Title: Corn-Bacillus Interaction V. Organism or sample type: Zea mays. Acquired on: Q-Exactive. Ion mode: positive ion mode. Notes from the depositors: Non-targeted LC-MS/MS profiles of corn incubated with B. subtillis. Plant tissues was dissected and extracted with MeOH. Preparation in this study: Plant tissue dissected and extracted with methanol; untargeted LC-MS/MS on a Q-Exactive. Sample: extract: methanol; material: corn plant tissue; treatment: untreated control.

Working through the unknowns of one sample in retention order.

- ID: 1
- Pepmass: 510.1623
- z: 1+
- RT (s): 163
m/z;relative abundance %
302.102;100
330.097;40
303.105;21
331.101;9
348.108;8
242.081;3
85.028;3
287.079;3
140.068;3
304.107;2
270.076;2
C23H28NO12+; most likely C23H27NO12 as [M+H]+. No structure assigned. (p = 0.71).
Assigned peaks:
- 348.108 = C17H18NO7+ (C6H10O5 lost)
- 330.097 = C17H16NO6+ (C6H12O6 lost)
- 302.102 = C16H16NO5+

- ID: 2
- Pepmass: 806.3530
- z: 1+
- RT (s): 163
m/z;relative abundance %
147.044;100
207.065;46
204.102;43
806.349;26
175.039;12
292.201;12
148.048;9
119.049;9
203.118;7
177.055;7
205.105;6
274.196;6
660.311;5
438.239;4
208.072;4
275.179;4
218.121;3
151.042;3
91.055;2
C42H52N3O13+; most likely C42H51N3O13 as [M+H]+. No structure assigned. (p = 0.89).
Assigned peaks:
- 806.349 = C42H52N3O13+ (precursor)
- 438.239 = C25H32N3O4+
- 292.201 = C16H26N3O2+
- 207.065 = C11H11O4+
- 204.102 = C12H14NO2+
- 203.118 = C12H15N2O+
- 177.055 = C10H9O3+
- 175.039 = C10H7O3+
- 147.044 = C9H7O2+
- 119.049 = C8H7O+

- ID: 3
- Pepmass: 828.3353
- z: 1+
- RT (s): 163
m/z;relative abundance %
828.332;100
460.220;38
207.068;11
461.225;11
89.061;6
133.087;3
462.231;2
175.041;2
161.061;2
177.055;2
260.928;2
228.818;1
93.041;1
C42H51N3NaO13+; most likely C42H51N3O13 as [M+Na]+. No structure assigned. Another ion of the same compound would help confirm this. (p = 0.82).
Assigned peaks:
- 828.332 = C42H51N3NaO13+ (precursor)
- 207.068 = C14H9NO+•
- 177.055 = C10H9O3+
- 161.061 = C10H9O2+
- 133.087 = C6H13O3+
- 89.061 = C4H9O2+

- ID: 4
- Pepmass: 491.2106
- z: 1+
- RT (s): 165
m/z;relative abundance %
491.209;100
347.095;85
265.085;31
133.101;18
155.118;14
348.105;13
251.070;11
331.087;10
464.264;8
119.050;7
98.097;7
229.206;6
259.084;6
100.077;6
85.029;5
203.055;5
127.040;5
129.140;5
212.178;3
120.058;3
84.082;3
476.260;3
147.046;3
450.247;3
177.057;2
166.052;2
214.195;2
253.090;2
Tentatively Nonioside C, CCCCCCCC(=O)OC1OC(COC2OC(CO)C(O)C(O)C2O)C(O)C(O)C1O or a related isomer (C20H36O12, [M+Na]+). (p = 0.51).
Assigned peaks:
- 491.209 = C20H36NaO12+ (precursor)
- 347.095 = C12H20NaO10+ (C8H16O2 lost)
- 331.087 = C10H19O12+ (C10H17Na lost)
- 265.085 = C17H13O3+
- 251.070 = C16H11O3+
- 203.055 = C8H11O6+
- 133.101 = C10H13+
- 85.029 = C4H5O2+
Chance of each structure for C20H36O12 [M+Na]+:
- Nonioside C, CCCCCCCC(=O)OC1OC(COC2OC(CO)C(O)C(O)C2O)C(O)C(O)C1O (51%)
- CCCCCCCC(=O)OC1(C2(CO)OC(CO)C(O)C2O)OC(CO)C(O)C(O)C1O (4%)
- CCCCCCCC(=O)OC1OC(CO)C(OC2OC(CO)C(O)C(O)C2O)C(O)C1O (3%)
- something else (42%)

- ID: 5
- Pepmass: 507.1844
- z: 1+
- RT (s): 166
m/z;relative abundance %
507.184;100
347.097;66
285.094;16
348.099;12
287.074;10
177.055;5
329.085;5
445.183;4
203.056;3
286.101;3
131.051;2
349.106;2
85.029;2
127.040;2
The ion is C20H36KO12+. Another ion of the same compound would help confirm this.

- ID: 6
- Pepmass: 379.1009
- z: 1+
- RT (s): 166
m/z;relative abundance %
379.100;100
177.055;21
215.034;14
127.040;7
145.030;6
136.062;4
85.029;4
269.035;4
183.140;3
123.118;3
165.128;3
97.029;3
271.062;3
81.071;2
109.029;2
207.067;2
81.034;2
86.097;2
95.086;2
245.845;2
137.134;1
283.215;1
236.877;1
Tentative composition C16H20NaO9+. Another ion of the same compound would help confirm this.

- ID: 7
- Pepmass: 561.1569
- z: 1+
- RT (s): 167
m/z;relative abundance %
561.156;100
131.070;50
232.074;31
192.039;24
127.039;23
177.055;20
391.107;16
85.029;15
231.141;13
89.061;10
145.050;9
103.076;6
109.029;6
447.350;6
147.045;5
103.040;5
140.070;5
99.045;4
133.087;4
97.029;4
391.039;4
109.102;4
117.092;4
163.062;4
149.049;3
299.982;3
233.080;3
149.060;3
Low-mass fragments fit 131.070 C6H11O3+, 127.039 C6H7O3+, 109.102 C8H13+, 109.029 C6H5O2+, 103.076 C5H11O2+, 103.040 C4H7O3+, 97.029 C5H5O2+, 89.061 C4H9O2+, 85.029 C4H5O2+. Commonly read as 89.061 (polyethylene glycol unit), though other structures fit. No formula scored well. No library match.

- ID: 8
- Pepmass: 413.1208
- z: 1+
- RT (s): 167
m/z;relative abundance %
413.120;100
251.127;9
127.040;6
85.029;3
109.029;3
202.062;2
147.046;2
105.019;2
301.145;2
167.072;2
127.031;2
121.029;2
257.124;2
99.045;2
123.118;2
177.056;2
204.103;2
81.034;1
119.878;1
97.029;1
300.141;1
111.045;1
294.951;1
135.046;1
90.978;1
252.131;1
Tentative composition C20H22NaO8+. A better scan would help confirm this.

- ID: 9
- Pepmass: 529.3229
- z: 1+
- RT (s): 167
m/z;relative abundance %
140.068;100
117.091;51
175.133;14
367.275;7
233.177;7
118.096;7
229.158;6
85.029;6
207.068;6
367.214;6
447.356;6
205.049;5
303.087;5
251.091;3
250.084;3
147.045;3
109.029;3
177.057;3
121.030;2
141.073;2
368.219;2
The ion is C24H49O12+. Another ion of the same compound would help confirm this. Much of the strong signal is not assigned to this ion.

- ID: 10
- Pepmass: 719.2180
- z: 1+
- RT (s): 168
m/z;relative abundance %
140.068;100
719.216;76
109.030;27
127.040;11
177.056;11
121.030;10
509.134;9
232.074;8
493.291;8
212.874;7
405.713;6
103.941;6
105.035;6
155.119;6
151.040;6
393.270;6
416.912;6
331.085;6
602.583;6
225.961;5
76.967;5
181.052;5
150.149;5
Tentative composition C32H40NaO17+. A better scan would help confirm this.

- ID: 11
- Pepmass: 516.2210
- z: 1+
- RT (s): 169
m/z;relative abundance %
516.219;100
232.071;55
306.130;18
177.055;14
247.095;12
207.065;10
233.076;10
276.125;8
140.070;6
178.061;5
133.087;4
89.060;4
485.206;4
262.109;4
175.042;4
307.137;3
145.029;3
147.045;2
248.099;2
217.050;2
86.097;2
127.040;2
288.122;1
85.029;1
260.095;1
[M+Na]+ of C25H35NO9, probably COc1cc(C(NCCO)C(CO)Oc2c(OC)cc(C=CCO)cc2OC)cc(OC)c1OC. (p = 0.72).
Assigned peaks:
- 516.219 = C25H35NNaO9+ (precursor)
- 306.130 = C14H21NNaO5+
- 276.125 = C15H18NO4+
- 262.109 = C14H16NO4+
- 247.095 = C12H16NaO4+
- 232.071 = C11H13NaO4+•
- 207.065 = C11H11O4+
- 177.055 = C10H9O3+
- 145.029 = C9H5O2+
- 140.070 = C7H10NO2+
- 89.060 = C4H9O2+
Chance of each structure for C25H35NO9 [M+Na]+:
- COc1cc(C(NCCO)C(CO)Oc2c(OC)cc(C=CCO)cc2OC)cc(OC)c1OC (72%)
- something else (28%)

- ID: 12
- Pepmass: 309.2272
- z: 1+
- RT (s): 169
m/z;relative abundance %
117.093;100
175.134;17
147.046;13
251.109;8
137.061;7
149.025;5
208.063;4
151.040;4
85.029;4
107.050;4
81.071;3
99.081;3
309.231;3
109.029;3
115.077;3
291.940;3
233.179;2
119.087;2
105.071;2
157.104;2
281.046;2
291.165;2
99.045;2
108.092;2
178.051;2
The ion is C15H33O6+. A better scan would help confirm this. Much of the strong signal is not assigned to this ion.

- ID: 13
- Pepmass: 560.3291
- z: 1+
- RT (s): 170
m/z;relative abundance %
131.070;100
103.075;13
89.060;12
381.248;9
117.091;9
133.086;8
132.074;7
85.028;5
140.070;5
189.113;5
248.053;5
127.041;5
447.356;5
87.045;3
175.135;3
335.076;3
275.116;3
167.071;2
Tentative composition C24H50NO13+. (p = 0.68).
Assigned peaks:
- 381.248 = C18H37O8+ (C6H13NO5 lost)
- 189.113 = C9H17O4+
- 133.086 = C6H13O3+
- 131.070 = C6H11O3+
- 117.091 = C6H13O2+
- 103.075 = C5H11O2+
- 89.060 = C4H9O2+
- 85.028 = C4H5O2+

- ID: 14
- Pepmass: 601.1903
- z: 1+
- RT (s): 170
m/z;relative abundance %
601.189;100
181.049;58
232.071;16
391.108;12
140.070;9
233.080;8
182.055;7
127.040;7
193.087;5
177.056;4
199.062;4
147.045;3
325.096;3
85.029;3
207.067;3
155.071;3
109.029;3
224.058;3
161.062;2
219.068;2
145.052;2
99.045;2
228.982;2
C28H34NaO13+; most likely C28H34O13 as [M+Na]+. No structure assigned. A better scan would help confirm this. (p = 0.86).
Assigned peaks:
- 601.189 = C28H34NaO13+ (precursor)
- 233.080 = C13H13O4+
- 232.071 = C11H13NaO4+•
- 181.049 = C9H9O4+
- 155.071 = C8H11O3+
- 109.029 = C6H5O2+
- 85.029 = C4H5O2+
Chance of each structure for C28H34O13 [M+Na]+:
- COc1cc(C=CC(=O)OCC2OC(Oc3c(OC)cc(C=CCO)cc3OC)C(O)C(O)C2O)cc(OC)c1O (in silico) (17%)
- something else (83%)

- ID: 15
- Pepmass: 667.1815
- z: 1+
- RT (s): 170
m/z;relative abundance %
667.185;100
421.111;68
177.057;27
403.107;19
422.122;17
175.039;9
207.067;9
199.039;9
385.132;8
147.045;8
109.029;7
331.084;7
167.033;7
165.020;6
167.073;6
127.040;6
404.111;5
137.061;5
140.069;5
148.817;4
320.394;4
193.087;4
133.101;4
Tentatively COc1cc(C=CC(=O)OC2C(O)C(CO)OC2(COC(C)=O)OC2OC(COC(C)=O)C(O)C(O)C2OC(C)=O)ccc1O or a related isomer (C28H36O17, [M+Na]+). (p = 0.51).
Assigned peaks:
- 667.185 = C28H36NaO17+ (precursor)
- 422.122 = C20H22O10+•
- 421.111 = C18H22NaO10+
- 199.039 = C12H7O3+
- 193.087 = C11H13O3+
- 175.039 = C10H7O3+
- 167.033 = C8H7O4+
- 133.101 = C10H13+
- 127.040 = C6H7O3+
- 109.029 = C6H5O2+

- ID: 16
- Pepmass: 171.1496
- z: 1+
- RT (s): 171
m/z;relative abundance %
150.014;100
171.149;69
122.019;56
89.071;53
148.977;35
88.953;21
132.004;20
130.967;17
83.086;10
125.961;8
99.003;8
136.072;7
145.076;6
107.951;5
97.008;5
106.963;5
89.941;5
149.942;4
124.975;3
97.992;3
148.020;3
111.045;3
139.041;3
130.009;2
Tentative composition C9H19N2O+. The call may need more than this one scan. Much of the strong signal is not assigned to this ion.

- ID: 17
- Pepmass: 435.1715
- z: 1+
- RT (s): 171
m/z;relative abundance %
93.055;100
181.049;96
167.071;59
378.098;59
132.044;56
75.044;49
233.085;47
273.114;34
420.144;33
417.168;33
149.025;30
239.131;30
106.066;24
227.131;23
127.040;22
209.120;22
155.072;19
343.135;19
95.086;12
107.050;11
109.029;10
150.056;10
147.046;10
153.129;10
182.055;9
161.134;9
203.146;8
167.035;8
Low-mass fragments fit 109.029 C6H5O2+, 107.050 C7H7O+, 95.086 C7H11+, 93.055 C3H9O3+, 75.044 C3H7O2+. No formula scored well. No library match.

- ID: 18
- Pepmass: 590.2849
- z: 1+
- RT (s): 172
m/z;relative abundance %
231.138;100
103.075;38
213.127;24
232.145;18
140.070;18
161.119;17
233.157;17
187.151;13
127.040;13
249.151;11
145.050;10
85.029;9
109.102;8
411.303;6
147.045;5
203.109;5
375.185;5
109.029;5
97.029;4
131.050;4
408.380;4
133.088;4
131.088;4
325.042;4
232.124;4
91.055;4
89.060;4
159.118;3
C27H44NO13+; most likely C27H40O13 as [M+NH4]+. No structure assigned. (p = 0.75).
Assigned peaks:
- 375.185 = C14H31O11+
- 249.151 = C18H19N+•
- 232.145 = C15H20O2+•
- 231.138 = C15H19O2+
- 213.127 = C15H17O+
- 161.119 = C11H15N+•
- 145.050 = C6H9O4+
- 109.102 = C8H13+
- 109.029 = C6H5O2+
- 103.075 = C5H11O2+
- 97.029 = C5H5O2+
- 85.029 = C4H5O2+

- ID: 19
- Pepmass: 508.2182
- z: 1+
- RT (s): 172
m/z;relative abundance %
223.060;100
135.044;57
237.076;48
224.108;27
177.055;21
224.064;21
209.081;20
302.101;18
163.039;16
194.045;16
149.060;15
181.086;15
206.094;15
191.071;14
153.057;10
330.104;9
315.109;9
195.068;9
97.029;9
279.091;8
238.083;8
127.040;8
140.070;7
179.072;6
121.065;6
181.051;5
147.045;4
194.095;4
Tentative composition C25H34NO10+. A better scan would help confirm this. (p = 0.80).
Assigned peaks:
- 315.109 = C14H19O8+ (C11H15NO2 lost)
- 302.101 = C13H18O8+•
- 237.076 = C12H13O5+
- 224.108 = C15H14NO+
- 223.060 = C11H11O5+
- 209.081 = C11H13O4+
- 206.094 = C12H14O3+•
- 194.045 = C9H8NO4+
- 191.071 = C11H11O3+
- 181.086 = C10H13O3+
- 181.051 = C9H9O4+
- 177.055 = C10H9O3+
- 163.039 = C9H7O3+
- 149.060 = C9H9O2+
- 135.044 = C8H7O2+
- 121.065 = C8H9O+
- 97.029 = C5H5O2+
